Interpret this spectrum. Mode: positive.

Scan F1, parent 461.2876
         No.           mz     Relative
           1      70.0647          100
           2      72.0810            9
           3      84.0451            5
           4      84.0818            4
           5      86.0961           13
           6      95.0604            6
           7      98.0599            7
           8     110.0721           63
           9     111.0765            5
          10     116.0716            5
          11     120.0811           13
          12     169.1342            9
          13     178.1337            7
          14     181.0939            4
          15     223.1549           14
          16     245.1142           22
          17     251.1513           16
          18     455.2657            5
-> Low-mass fragments fit 169.1342 C9H17N2O+, 120.0811 C8H10N+, 98.0599 C5H8NO+, 95.0604 C5H7N2+, 86.0961 C5H12N+, 72.0810 C4H10N+, 70.0647 C4H8N+. Possible markers: 70.0647 (proline immonium). It comes off at 9.2 min.

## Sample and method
Organism or sample type: Pseudomonas aeruginosa
Instrument: timsTOF Pro
Preparation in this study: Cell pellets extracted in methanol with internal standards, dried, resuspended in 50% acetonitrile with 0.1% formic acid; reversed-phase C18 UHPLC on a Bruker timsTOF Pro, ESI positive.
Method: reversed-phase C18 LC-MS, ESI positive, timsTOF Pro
Material: bacterial cell pellet
Medium: LB medium
Extract: methanol
Time: grown to OD600 about 2
Strain: isolate MHH16563
Study: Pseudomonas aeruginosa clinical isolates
Keywords: Pseudomonas aeruginosa
Repository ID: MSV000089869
